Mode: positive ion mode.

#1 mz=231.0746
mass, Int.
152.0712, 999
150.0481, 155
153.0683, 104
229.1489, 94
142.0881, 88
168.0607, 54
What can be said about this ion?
The ion is C10H12N2NaO3+. Another ion of the same compound would help confirm this. Eluted at 0.5 min.

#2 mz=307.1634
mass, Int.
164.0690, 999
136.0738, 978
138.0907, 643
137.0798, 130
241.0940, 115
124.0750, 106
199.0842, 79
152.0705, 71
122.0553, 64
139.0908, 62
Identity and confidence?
The ion is C16H23N2O4+. A better scan would help confirm this. Eluted at 3.3 min.

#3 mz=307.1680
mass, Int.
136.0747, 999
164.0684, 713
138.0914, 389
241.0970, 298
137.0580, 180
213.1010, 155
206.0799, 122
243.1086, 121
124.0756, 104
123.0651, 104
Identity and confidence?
Candidate ion formulas, none certain: C13H27N2O4S+ (score 0.14, explains 65%). Eluted at 3.4 min.

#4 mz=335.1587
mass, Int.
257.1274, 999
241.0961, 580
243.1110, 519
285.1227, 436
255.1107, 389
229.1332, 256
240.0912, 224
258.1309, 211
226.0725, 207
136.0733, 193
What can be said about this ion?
C17H23N2O5+; most likely C17H22N2O5 as [M+H]+. No structure assigned. Eluted at 3.9 min.

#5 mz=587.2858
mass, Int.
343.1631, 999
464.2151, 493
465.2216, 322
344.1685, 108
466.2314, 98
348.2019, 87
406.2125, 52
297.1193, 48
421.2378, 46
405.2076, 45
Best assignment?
Assigned ions: 421.2378 C28H29N4+, 343.1631 C19H23N2O4+. C33H39N4O6+; most likely C33H38N4O6 as [M+H]+. No structure assigned. Eluted at 4.2 min.
Chance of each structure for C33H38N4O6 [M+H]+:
- C=CC1=C(C)C(Cc2[nH]c(C=c3[nH]c(=CC4=NC(=O)C(C)C4=CC)c(C)c3CCC(=O)O)c(CCC(=O)O)c2C)NC1=O, p=0.45
- other, p=0.55

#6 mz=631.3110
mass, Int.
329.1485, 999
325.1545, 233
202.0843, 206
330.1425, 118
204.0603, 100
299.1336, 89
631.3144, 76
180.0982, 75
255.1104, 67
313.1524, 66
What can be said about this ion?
Fragment formulas: 202.0843 C12H12NO2+, 180.0982 C8H15NNaO2+. Tentative composition C33H44N4NaO7+. Eluted at 4.6 min.
Chance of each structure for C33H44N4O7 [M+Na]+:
- CCC1=C(C)C(Cc2[nH]c(Cc3[nH]c(CC4NC(=O)C(C)=C4CCO)c(C)c3CCC(=O)O)c(CCC(=O)O)c2C)NC1=O, p=0.25
- other, p=0.75

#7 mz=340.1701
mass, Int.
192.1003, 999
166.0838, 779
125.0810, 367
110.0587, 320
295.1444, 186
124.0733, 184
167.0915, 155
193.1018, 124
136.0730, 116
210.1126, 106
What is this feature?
No confident match or formula. Eluted at 4.6 min.

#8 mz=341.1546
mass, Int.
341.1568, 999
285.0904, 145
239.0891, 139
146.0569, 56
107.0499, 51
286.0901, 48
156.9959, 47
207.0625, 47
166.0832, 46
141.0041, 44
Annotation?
Mass differences fit C4H8 to 285.0904. C15H26NaO7+; most likely C15H26O7 as [M+Na]+. No structure assigned. A better scan would help confirm this. Eluted at 5.7 min.

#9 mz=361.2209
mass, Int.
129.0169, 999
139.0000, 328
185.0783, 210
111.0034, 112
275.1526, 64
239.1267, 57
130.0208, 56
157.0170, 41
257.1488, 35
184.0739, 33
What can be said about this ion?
[M+H]+ of C18H32O7, probably Tributyl citrate, CCCCOC(=O)CC(O)(CC(=O)OCCCC)C(=O)OCCCC. Another ion of the same compound would help confirm this. Eluted at 6.8 min.

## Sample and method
Organism or sample type: Homo sapiens
MS platform: maXis
This injection: material: plasma
Dataset: S aureus infection biomarkers
Repository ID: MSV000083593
